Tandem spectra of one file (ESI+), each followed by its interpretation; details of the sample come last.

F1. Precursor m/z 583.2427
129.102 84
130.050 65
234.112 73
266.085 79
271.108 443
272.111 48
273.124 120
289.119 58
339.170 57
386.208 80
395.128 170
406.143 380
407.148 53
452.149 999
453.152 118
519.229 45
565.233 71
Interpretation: By mass alone: 130.050 C5H8NO3+, 129.102 C6H13N2O+. Candidate ion formulas, none certain: C34H35N2O7+ 0.18. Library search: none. Retention time: 2.9 min.

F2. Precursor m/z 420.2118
116.071 78 C5H10NO2+
120.081 86
127.087 109 C6H11N2O+
129.102 43 C6H13N2O+
131.118 45 C6H15N2O+
155.082 181 C7H11N2O2+
166.086 51 C9H12NO2+
214.086 128 C13H12NO2+
250.108 120 C13H16NO4+
259.108 47 C14H15N2O3+
260.092 141 C14H14NO4+
261.123 639 C14H17N2O3+
262.127 43
263.139 999 C14H19N2O3+
264.143 296
277.119 73 C14H17N2O4+
289.118 67 C15H17N2O4+
307.129 657 C15H19N2O5+
308.132 70
320.161 199 C16H22N3O4+
321.164 82
374.207 176 C20H28N3O4+ loss of CH2O2
Interpretation: Tentative composition C21H30N3O6+. Estimated probability 0.89. Retention time: 2.7 min.

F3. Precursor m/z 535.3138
102.055 46 C4H8NO2+
102.091 154 C5H12NO+
116.071 81 C5H10NO2+
120.081 285
129.102 99 C6H13N2O+
130.086 57 C6H12NO2+
146.081 100 C6H12NO3+
201.087 71 C8H13N2O4+
213.124 302 C10H17N2O3+
214.127 57
233.165 999 C14H21N2O+
234.168 74
243.170 109 C12H23N2O3+
257.150 935 C12H21N2O4+
258.154 57
261.160 318 C15H21N2O2+
263.139 261 C14H19N2O3+
264.143 65
275.160 742 C12H23N2O5+
370.234 49 C18H32N3O5+
390.239 76 C21H32N3O4+
517.302 245 C27H41N4O6+ loss of H2O
Interpretation: Tentative composition C27H43N4O7+. Estimated probability 0.57. Retention time: 2.8 min.

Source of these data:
Sample origin: Streptomyces sp.
Mass spectrometer: Q Exactive
Time: 14 days
Extract: methanol
Method: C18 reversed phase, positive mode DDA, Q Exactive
Material: culture extract
Medium: ISP-2 agar
Dataset: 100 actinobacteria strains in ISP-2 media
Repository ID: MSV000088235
